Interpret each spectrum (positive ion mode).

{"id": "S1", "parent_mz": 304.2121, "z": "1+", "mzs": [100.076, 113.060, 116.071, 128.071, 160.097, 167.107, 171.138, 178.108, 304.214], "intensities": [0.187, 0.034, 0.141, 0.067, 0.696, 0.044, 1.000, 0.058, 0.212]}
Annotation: Ion C15H30NO5+, likely [M+H]+ of C15H29NO5; structure open. Retention time: 434 s.
Peaks:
  304.214: C15H30NO5+ (precursor)
  178.108: C7H16NO4+
  171.138: C10H19O2+
  167.107: C10H15O2+
  160.097: C7H14NO3+
  128.071: C6H10NO2+
  116.071: C5H10NO2+
  100.076: C5H10NO+

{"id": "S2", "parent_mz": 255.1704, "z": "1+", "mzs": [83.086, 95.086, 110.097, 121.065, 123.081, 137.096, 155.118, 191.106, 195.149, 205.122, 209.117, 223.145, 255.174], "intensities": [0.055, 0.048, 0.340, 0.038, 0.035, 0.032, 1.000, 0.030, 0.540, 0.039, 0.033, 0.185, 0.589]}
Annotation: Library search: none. Tentative formulas, best first: C13H23N2O3+ 0.74. If C13H23N2O3+: peaks explained: 223.145 C12H19N2O2+, 195.149 C11H19N2O+, 155.118 C8H15N2O+, 110.097 C7H12N+, 95.086 C7H11+, 83.086 C6H11+. Precursor loses CH4O to 223.145, C2H4O2 to 195.149. Retention time: 378 s.

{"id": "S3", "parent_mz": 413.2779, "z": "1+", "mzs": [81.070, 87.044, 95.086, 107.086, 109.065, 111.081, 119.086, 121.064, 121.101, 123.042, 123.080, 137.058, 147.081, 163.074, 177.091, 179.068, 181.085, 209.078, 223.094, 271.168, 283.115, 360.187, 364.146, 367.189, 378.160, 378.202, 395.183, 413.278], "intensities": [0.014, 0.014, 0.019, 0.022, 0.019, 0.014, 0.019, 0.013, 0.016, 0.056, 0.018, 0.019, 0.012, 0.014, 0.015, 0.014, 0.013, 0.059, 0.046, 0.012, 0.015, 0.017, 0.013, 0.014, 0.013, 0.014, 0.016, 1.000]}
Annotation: Tentative composition C23H38N2NaO3+. Another ion of the same compound would help confirm this. Retention time: 465 s.
Peaks:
  413.278: C23H38N2NaO3+ (precursor)
  181.085: C8H14NaO3+
  179.068: C8H12NaO3+
  177.091: C11H13O2+
  147.081: C10H11O+
  137.058: C6H10NaO2+
  123.042: C5H8NaO2+
  121.101: C9H13+
  119.086: C9H11+
  111.081: C7H11O+
  109.065: C7H9O+
  107.086: C8H11+
  95.086: C7H11+
  87.044: C4H7O2+
  81.070: C6H9+

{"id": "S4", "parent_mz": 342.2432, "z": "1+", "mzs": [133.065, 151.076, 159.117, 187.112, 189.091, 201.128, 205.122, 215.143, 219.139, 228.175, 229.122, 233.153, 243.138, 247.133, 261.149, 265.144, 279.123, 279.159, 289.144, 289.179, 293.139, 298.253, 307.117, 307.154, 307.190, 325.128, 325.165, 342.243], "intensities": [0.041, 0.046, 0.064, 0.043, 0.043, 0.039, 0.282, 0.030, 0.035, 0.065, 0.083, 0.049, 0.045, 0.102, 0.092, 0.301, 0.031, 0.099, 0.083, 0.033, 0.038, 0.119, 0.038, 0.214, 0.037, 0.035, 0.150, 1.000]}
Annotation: Ion C22H32NO2+, likely [M+H]+ of C22H31NO2; structure open. Retention time: 402 s.

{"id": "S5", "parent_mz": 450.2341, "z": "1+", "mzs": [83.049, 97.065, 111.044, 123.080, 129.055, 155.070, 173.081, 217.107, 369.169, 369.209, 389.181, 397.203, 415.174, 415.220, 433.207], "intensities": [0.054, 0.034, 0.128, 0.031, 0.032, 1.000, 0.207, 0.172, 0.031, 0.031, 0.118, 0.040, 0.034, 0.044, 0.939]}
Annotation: [M+NH4]+ of C20H32O10; a weak lead is 1,4,7,14,17,20-hexaoxacyclohexacosane-8,13,21,26-tetrone, O=C1CCCCC(=O)OCCOCCOC(=O)CCCCC(=O)OCCOCCO1 or something close to it. Retention time: 452 s.
Ranked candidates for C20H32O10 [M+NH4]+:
  1,4,7,14,17,20-hexaoxacyclohexacosane-8,13,21,26-tetrone, O=C1CCCCC(=O)OCCOCCOC(=O)CCCCC(=O)OCCOCCO1: 0.33
  other: 0.67
Peaks:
  433.207: C20H33O10+ (loss of NH3)
  389.181: C18H29O9+ (loss of C2H7NO)
  217.107: C10H17O5+
  173.081: C8H13O4+
  155.070: C8H11O3+
  111.044: C6H7O2+
  83.049: C5H7O+

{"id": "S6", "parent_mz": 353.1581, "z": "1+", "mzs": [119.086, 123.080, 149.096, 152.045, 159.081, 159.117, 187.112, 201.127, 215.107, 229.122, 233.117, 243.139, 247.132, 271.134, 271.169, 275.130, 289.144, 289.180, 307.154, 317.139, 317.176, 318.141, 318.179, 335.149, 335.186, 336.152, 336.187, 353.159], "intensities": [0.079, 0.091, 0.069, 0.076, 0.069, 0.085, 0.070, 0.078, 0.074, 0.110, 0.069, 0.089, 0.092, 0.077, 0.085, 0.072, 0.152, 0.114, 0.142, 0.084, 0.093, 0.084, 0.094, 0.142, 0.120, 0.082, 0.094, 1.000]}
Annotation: Ion C18H25O7+, likely [M+H]+ of C18H24O7; structure open. Retention time: 416 s.
Peaks:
  353.159: C18H25O7+ (precursor)
  335.149: C18H23O6+ (loss of H2O)
  317.139: C18H21O5+ (loss of 2 H2O)
  307.154: C17H23O5+ (loss of CH2O2)
  289.144: C17H21O4+ (loss of CH2O2 + H2O)
  247.132: C15H19O3+
  243.139: C16H19O2+
  233.117: C14H17O3+
  229.122: C15H17O2+
  215.107: C14H15O2+
  201.127: C14H17O+
  187.112: C13H15O+
  159.117: C12H15+
  159.081: C11H11O+
  149.096: C10H13O+
  119.086: C9H11+

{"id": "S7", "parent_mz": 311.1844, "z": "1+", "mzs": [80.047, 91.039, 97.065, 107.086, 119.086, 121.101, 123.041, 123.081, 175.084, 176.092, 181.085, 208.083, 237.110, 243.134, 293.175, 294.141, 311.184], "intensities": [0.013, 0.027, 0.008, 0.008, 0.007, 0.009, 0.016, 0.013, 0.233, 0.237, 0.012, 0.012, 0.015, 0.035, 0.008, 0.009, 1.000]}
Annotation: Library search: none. Tentative formulas, best first: C16H24N4NaO+ 0.10. Low-mass fragments fit 91.039 C3H7O3+. Retention time: 467 s.

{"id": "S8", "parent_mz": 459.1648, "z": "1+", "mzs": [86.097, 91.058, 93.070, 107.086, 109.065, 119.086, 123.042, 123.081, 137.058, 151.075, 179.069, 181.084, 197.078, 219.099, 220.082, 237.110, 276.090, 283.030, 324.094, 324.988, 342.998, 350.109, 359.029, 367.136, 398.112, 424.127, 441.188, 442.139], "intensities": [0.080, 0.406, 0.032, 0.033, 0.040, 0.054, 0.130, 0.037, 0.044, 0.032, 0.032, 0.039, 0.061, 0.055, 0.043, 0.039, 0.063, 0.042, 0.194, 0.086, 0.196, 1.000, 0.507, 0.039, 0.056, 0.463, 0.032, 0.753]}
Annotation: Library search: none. No formula scored well. Precursor loses NH3 to 442.139, H2O + NH3 to 424.127. Low-mass fragments fit 119.086 C9H11+, 86.097 C5H12N+. Retention time: 454 s.

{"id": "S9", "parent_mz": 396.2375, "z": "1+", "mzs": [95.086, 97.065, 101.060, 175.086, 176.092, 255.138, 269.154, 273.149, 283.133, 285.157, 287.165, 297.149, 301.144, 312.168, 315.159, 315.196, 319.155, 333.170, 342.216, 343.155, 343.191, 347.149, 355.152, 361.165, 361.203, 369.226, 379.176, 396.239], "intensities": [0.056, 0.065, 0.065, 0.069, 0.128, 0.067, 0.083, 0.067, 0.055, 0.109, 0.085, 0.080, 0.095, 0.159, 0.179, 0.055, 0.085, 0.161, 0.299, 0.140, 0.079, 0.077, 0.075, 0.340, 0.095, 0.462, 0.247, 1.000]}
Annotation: Tentative composition C21H34NO6+. A better scan would help confirm this. Retention time: 427 s.
Peaks:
  396.239: C21H34NO6+ (precursor)
  369.226: C20H33O6+ (loss of HCN)
  343.191: C21H27O4+ (loss of 2 H2O + NH3)
  333.170: C19H25O5+ (loss of C2H9NO)
  319.155: C18H23O5+ (loss of C3H11NO)
  315.196: C20H27O3+ (loss of CH7NO3)
  315.159: C19H23O4+ (loss of C2H11NO2)
  301.144: C18H21O4+ (loss of C3H13NO2)
  297.149: C19H21O3+ (loss of C2H13NO3)
  287.165: C18H23O3+
  285.157: C14H23NO5+•
  283.133: C18H19O3+
  269.154: C18H21O2+
  176.092: C7H14NO4+
  101.060: C5H9O2+
  97.065: C6H9O+
  95.086: C7H11+

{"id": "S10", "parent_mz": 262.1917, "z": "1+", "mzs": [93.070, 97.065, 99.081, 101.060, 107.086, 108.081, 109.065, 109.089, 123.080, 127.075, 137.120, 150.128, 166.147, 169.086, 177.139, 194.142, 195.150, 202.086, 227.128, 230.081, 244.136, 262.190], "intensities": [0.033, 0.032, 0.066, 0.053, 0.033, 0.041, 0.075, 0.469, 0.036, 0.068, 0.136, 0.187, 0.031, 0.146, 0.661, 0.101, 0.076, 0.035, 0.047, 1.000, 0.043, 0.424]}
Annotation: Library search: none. No formula scored well. Low-mass fragments fit 150.128 C10H16N+, 109.065 C7H9O+, 99.081 C6H11O+. Retention time: 430 s.

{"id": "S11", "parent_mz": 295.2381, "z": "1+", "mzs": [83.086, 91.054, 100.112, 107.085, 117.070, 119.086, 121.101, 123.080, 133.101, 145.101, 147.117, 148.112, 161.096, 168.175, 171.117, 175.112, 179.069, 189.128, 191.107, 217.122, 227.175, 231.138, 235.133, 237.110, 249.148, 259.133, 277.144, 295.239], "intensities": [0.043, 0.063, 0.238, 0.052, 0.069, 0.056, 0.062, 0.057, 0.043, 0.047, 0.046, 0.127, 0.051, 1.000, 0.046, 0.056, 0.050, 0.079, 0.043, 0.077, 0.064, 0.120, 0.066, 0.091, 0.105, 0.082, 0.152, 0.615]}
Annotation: Composition C17H31N2O2+; not identified further. A better scan would help confirm this. Retention time: 407 s.
Peaks:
  295.239: C17H31N2O2+ (precursor)
  227.175: C12H23N2O2+ (loss of C5H8)
  168.175: C11H22N+
  161.096: C11H13O+
  148.112: C10H14N+
  147.117: C11H15+
  145.101: C11H13+
  133.101: C10H13+
  121.101: C9H13+
  119.086: C9H11+
  117.070: C9H9+
  107.085: C8H11+
  100.112: C6H14N+
  91.054: C7H7+
  83.086: C6H11+

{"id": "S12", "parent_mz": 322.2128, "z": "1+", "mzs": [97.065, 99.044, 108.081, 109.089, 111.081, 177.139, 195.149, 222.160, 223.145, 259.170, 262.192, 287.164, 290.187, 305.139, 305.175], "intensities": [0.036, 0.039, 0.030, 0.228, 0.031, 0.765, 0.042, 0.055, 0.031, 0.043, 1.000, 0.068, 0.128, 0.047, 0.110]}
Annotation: Tentative composition C17H28N3O3+. Retention time: 456 s.
Peaks:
  290.187: C16H24N3O2+ (loss of CH4O)
  262.192: C15H24N3O+ (loss of C2H4O2)
  222.160: C12H20N3O+
  195.149: C11H19N2O+
  177.139: C11H17N2+

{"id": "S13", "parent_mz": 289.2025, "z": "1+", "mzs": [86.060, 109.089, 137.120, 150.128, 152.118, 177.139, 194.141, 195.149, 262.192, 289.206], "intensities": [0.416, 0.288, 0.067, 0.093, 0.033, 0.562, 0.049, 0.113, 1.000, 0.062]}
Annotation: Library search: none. Tentative formulas, best first: C16H25N4O+ 0.43. Precursor loses HCN to 262.192. Low-mass fragments fit 150.128 C10H16N+, 86.060 C4H8NO+. Retention time: 429 s.

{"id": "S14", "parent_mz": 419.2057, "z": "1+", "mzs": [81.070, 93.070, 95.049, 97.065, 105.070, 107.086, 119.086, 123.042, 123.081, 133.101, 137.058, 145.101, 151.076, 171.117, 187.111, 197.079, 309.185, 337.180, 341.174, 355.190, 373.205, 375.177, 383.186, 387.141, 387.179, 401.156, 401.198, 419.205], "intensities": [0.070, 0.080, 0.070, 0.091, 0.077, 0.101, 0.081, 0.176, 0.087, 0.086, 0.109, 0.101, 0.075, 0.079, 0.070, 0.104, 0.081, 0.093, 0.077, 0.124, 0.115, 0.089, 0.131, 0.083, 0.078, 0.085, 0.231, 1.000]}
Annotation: Tentative composition C23H31O7+. Retention time: 457 s.
Peaks:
  419.205: C23H31O7+ (precursor)
  383.186: C23H27O5+ (loss of 2 H2O)
  355.190: C22H27O4+ (loss of CH2O2 + H2O)
  341.174: C21H25O4+ (loss of C2H6O3)
  337.180: C22H25O3+ (loss of CH6O4)
  309.185: C21H25O2+
  187.111: C13H15O+
  171.117: C13H15+
  151.076: C9H11O2+
  145.101: C11H13+
  133.101: C10H13+
  119.086: C9H11+
  107.086: C8H11+
  105.070: C8H9+
  97.065: C6H9O+
  95.049: C6H7O+
  93.070: C7H9+
  81.070: C6H9+

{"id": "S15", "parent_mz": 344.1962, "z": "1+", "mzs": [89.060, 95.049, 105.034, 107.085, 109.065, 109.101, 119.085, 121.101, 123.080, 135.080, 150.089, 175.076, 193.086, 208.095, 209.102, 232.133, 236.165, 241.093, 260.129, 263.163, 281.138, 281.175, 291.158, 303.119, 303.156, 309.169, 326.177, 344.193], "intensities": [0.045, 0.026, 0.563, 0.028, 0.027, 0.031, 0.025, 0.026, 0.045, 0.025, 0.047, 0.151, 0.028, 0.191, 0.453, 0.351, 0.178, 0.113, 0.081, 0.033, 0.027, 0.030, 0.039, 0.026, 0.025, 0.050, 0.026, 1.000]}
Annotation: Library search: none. No formula scored well. Low-mass fragments fit 109.101 C8H13+, 107.085 C8H11+, 89.060 C4H9O2+. Retention time: 456 s.

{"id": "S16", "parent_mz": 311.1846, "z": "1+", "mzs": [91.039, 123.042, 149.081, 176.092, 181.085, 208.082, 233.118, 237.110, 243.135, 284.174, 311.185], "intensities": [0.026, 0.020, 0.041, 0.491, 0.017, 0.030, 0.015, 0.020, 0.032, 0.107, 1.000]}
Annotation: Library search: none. No formula scored well. Precursor loses HCN to 284.174. Low-mass fragments fit 149.081 C6H13O4+, 91.039 C3H7O3+. Retention time: 435 s.

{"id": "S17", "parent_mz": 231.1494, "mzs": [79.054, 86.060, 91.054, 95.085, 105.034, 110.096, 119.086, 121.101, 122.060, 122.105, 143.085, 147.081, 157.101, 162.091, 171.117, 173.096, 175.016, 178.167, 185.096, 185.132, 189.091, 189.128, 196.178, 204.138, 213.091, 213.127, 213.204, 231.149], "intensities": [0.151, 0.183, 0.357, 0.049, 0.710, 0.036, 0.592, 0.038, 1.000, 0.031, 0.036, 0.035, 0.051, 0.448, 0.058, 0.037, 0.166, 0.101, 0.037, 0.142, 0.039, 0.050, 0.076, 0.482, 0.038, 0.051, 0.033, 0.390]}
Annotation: Ion C14H19N2O+, likely [M+H]+ of C14H18N2O; structure open. Retention time: 455 s.
Peaks:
  231.149: C14H19N2O+ (precursor)
  204.138: C13H18NO+ (loss of HCN)
  189.128: C13H17O+ (loss of CH2N2)
  171.117: C13H15+ (loss of CH4N2O)
  162.091: C10H12NO+ (loss of C4H7N)
  157.101: C12H13+ (loss of C2H6N2O)
  122.060: C7H8NO+
  119.086: C9H11+
  105.034: C7H5O+
  95.085: C7H11+
  91.054: C7H7+
  86.060: C4H8NO+
  79.054: C6H7+

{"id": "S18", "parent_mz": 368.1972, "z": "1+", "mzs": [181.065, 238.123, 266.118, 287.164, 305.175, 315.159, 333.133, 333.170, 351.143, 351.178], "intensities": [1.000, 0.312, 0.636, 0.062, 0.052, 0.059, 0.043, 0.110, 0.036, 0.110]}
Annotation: Tentative composition C21H26N3O3+. Retention time: 408 s.
Peaks:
  287.164: C18H23O3+ (loss of C3H3N3)
  266.118: C17H16NO2+
  238.123: C16H16NO+
  181.065: C13H9O+

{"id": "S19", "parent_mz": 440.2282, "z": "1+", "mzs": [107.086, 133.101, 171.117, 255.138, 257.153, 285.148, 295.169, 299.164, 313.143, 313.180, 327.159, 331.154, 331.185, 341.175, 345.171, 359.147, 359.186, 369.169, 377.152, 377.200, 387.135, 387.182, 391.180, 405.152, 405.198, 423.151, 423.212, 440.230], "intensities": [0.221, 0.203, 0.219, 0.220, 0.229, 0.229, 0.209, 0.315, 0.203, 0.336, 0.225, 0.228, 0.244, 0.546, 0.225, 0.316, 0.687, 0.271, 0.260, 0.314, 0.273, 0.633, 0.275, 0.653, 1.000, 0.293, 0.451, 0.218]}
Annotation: Ion C22H34NO8+, likely [M+NH4]+ of C22H30O8; structure open. A better scan would help confirm this. Retention time: 403 s.
Ranked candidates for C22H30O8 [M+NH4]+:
  Xerophilusin G, C=C1C(=O)C23C(O)C1CCC2C12COC3(O)C(O)C1C(C)(COC(C)=O)CCC2O: 0.28
  Adenolin B, C=C1C(=O)C23CC1CC(O)C2C12COC3(O)C(O)C1C(C)(COC(C)=O)CCC2O: 0.11
  C=C1C(=O)C23C(O)C1CCC2C12CCC(O)C(C)(COC(C)=O)C1C(O)C3(O)OC2: 0.05
  other: 0.56
Peaks:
  440.230: C22H34NO8+ (precursor)
  387.182: C22H27O6+ (loss of 2 H2O + NH3)
  369.169: C22H25O5+ (loss of H9NO3)
  359.186: C21H27O5+ (loss of CH7NO3)
  345.171: C20H25O5+ (loss of C2H9NO3)
  341.175: C21H25O4+ (loss of CH9NO4)
  331.154: C19H23O5+
  327.159: C20H23O4+
  313.180: C20H25O3+
  313.143: C19H21O4+
  299.164: C19H23O3+
  295.169: C20H23O2+
  171.117: C13H15+
  133.101: C10H13+
  107.086: C8H11+

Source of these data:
Source given for the study: environmental samples
MS platform: Q Exactive
Material: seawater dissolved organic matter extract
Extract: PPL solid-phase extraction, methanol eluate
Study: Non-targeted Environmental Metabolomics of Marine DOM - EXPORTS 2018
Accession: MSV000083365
